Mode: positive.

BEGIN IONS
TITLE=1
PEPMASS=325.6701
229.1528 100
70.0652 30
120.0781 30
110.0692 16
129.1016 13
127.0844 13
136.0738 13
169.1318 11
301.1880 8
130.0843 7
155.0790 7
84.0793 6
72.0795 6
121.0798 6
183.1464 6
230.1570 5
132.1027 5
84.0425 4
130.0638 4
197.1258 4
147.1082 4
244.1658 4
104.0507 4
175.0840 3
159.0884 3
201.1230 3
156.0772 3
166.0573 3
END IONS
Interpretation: Small ions: 84.0793 C5H10N+, 72.0795 C4H10N+, 70.0652 C4H8N+. Often a marker: 70.0652 (proline immonium); isomers are possible. RT 163 s.

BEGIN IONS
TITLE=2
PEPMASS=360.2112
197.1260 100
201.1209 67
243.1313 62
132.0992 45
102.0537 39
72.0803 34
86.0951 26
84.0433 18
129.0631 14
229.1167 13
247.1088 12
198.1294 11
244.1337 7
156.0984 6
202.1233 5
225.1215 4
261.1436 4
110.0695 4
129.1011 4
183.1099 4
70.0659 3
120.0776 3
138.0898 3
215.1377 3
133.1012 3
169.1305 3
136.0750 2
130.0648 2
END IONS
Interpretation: Main product ions: 243.1313 C11H19N2O4+, 201.1209 C9H17N2O3+, 197.1260 C10H17N2O2+, 132.0992 C6H14NO2+. [M+H]+ of C16H29N3O6; a weak lead is Glu-Leu-Val, CC(C)CC(NC(=O)C(N)CCC(=O)O)C(=O)NC(C(=O)O)C(C)C or something close to it. RT 162 s.
Ranked candidates for C16H29N3O6 [M+H]+: Val-Glu-Leu, CC(C)CC(NC(=O)C(CCC(=O)O)NC(=O)C(N)C(C)C)C(=O)O: 11%; Glu-Leu-Val, CC(C)CC(NC(=O)C(N)CCC(=O)O)C(=O)NC(C(=O)O)C(C)C: 6%; Val-Glu-Ile, CCC(C)C(NC(=O)C(CCC(=O)O)NC(=O)C(N)C(C)C)C(=O)O: 6%; Glu-Val-Leu, CC(C)CC(NC(=O)C(NC(=O)C(N)CCC(=O)O)C(C)C)C(=O)O: 4%; Glu-Ile-Val, CCC(C)C(NC(=O)C(N)CCC(=O)O)C(=O)NC(C(=O)O)C(C)C: 3%; not listed: 70%

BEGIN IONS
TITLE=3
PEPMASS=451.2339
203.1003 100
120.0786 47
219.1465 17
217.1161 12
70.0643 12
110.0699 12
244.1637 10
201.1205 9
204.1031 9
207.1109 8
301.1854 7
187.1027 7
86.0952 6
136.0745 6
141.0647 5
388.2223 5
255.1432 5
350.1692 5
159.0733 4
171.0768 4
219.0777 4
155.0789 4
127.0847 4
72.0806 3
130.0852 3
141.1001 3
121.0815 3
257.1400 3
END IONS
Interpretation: Small ions: 86.0952 C5H12N+, 70.0643 C4H8N+. Formula candidates: C25H31N4O4+, score 0.13. RT 159 s.

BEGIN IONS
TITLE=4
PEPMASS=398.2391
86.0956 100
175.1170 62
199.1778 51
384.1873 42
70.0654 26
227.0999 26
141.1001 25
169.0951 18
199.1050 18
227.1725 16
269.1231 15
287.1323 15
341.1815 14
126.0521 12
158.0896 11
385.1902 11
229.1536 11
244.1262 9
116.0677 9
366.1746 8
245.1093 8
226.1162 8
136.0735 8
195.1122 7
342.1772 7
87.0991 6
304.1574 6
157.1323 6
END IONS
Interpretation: Ion formula probably C18H32N5O5+. This spectrum alone may not be enough to confirm it. RT 160 s.

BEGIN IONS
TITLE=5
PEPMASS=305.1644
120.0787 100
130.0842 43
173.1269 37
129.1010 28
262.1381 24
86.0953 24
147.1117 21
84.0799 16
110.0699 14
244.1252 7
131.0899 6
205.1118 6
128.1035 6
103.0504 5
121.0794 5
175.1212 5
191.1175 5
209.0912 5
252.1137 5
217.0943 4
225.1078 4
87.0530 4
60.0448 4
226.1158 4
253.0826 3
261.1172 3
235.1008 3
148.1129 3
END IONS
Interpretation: Small ions: 86.0953 C5H12N+, 84.0799 C5H10N+. Often a marker: 86.0953 (leucine or isoleucine immonium), 84.0799 (lysine or pipecolate immonium); isomers are possible. RT 166 s.

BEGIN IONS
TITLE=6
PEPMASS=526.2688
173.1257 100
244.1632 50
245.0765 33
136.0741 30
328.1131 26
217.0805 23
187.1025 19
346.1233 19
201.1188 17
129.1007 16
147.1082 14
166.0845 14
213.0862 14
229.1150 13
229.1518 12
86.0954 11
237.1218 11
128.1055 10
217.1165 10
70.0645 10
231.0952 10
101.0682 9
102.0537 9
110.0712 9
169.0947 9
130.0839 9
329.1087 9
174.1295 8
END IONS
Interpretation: Small ions: 102.0537 C4H8NO2+, 86.0954 C5H12N+, 70.0645 C4H8N+. RT 165 s.

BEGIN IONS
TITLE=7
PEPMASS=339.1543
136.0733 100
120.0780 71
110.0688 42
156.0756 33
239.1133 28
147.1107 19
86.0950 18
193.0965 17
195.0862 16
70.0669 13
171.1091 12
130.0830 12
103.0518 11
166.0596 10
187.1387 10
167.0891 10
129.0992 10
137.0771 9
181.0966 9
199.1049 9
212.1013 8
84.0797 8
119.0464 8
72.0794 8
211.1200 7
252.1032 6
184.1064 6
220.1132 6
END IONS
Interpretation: Losses from the precursor: C6H10O4 to 193.0965, C8H13NO5 to 136.0733. Small ions: 86.0950 C5H12N+, 84.0797 C5H10N+, 72.0794 C4H10N+. Often a marker: 86.0950 (leucine or isoleucine immonium); isomers are possible. RT 158 s.

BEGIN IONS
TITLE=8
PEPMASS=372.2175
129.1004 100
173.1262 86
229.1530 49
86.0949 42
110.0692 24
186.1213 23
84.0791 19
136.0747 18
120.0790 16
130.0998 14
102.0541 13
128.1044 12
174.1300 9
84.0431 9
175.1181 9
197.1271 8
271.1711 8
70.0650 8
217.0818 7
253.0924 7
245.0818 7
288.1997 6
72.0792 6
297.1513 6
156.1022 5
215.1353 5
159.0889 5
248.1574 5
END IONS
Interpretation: Small ions: 102.0541 C4H8NO2+, 86.0949 C5H12N+, 84.0791 C5H10N+. Often a marker: 86.0949 (leucine or isoleucine immonium), 84.0791 (lysine or pipecolate immonium); isomers are possible. RT 162 s.

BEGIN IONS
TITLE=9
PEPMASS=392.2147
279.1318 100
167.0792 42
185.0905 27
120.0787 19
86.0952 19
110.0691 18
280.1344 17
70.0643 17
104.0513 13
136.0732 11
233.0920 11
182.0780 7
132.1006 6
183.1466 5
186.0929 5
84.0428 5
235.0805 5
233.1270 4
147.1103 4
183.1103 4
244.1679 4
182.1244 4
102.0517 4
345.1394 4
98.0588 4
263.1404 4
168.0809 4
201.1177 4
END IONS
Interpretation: Main product ions: 279.1318 C14H19N2O4+, 185.0905 C8H13N2O3+, 167.0792 C8H11N2O2+. [M+H]+ of C20H29N3O5; a weak lead is Ile-Pro-Tyr, CCC(C)C(N)C(=O)N1CCCC1C(=O)NC(Cc1ccc(O)cc1)C(=O)O or something close to it. RT 164 s.

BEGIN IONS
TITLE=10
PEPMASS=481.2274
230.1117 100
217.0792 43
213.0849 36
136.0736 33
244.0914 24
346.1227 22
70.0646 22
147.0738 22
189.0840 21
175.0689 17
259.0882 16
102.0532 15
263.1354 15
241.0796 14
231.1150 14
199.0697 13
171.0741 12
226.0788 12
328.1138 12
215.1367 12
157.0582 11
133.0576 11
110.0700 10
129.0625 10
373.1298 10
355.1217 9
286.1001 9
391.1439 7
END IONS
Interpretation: C22H33N4O8+; most likely C22H32N4O8 as [M+H]+. No structure assigned. A better scan would help confirm this. RT 167 s.
Ranked candidates for C22H32N4O8 [M+H]+: CC(C)CC(NC(=O)C(N)CC(=O)O)C(=O)NC(Cc1ccc(O)cc1)C(=O)NC(C)C(=O)O (in silico): 6%; CCC(C)C(NC(=O)C(N)CC(=O)O)C(=O)NC(Cc1ccc(O)cc1)C(=O)NC(C)C(=O)O (in silico): 5%; not listed: 89%

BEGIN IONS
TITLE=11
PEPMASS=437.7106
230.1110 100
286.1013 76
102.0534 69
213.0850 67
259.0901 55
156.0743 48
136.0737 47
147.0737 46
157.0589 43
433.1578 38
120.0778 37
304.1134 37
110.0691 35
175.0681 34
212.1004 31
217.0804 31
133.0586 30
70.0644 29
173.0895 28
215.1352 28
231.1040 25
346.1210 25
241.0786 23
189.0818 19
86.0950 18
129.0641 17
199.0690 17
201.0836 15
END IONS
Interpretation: Small ions: 147.0737 C5H11N2O3+, 102.0534 C4H8NO2+, 70.0644 C4H8N+. Often a marker: 70.0644 (proline immonium); isomers are possible. RT 167 s.

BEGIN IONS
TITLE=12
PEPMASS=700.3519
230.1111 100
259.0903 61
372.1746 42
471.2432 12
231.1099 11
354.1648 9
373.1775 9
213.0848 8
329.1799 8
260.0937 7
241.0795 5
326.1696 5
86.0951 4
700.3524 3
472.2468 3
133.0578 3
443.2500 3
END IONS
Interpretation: Main product ions: 231.1099 C13H15N2O2+, 86.0951 C5H12N+. [M+H]+ of C30H49N7O12; a weak lead is CCC(C)C(NC(=O)C(CCC(=O)O)NC(=O)C(N)CCC(=O)O)C(=O)NC(C(=O)N1CCCC1C(=O)NC(CC(N)=O)C(=O)O)C(C)C or something close to it. RT 164 s.
Ranked candidates for C30H49N7O12 [M+H]+: CCC(C)C(NC(=O)C(CCC(=O)O)NC(=O)C(N)CCC(=O)O)C(=O)NC(C(=O)N1CCCC1C(=O)NC(CC(N)=O)C(=O)O)C(C)C: 33%; not listed: 67%

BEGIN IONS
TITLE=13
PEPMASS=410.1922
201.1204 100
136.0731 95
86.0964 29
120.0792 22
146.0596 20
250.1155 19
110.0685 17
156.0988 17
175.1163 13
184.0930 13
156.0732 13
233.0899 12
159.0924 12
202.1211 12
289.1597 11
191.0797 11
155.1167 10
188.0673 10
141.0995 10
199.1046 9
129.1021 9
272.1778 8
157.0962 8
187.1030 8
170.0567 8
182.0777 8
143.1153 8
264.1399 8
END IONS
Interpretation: Fragments: 201.1204 C9H17N2O3+, 146.0596 C9H8NO+, 136.0731 C8H10NO+, 86.0964 C5H12N+. C19H28N3O7+; most likely C19H27N3O7 as [M+H]+. No structure assigned. Likely class: Polypeptides. RT 160 s.
Ranked candidates for C19H27N3O7 [M+H]+: Asp-Leu-Tyr, CC(C)CC(NC(=O)C(N)CC(=O)O)C(=O)NC(Cc1ccc(O)cc1)C(=O)O: 30%; Asp-Ile-Tyr, CCC(C)C(NC(=O)C(N)CC(=O)O)C(=O)NC(Cc1ccc(O)cc1)C(=O)O: 7%; not listed: 63%

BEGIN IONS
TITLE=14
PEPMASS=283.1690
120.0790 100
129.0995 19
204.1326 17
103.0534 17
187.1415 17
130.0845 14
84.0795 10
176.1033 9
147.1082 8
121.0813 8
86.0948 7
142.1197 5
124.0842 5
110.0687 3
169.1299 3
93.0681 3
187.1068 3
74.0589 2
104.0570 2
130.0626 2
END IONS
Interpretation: Small ions: 103.0534 C8H7+, 86.0948 C5H12N+, 84.0795 C5H10N+. RT 161 s.

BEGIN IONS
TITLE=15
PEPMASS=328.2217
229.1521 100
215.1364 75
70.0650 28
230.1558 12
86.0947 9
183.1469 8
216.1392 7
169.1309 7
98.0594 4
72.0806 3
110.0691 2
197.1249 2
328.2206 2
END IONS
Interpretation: Fragment formulas: 229.1521 C11H21N2O3+, 215.1364 C10H19N2O3+, 183.1469 C10H19N2O+, 169.1309 C9H17N2O+, 86.0947 C5H12N+, 70.0650 C4H8N+. [M+H]+ of C16H29N3O4; a weak lead is CCC(C)C(NC(=O)C1CCCN1C(=O)C(N)C(C)C)C(=O)O or something close to it. RT 157 s.
Ranked candidates for C16H29N3O4 [M+H]+: CCC(C)C(NC(=O)C1CCCN1C(=O)C(N)C(C)C)C(=O)O: 32%; Diprotin B, CC(C)CC(NC(=O)C1CCCN1C(=O)C(N)C(C)C)C(=O)O: 21%; Ile-Pro-Val, CCC(C)C(N)C(=O)N1CCCC1C(=O)NC(C(=O)O)C(C)C: 4%; not listed: 43%

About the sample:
Species: Mus musculus
Instrument: impact
Method: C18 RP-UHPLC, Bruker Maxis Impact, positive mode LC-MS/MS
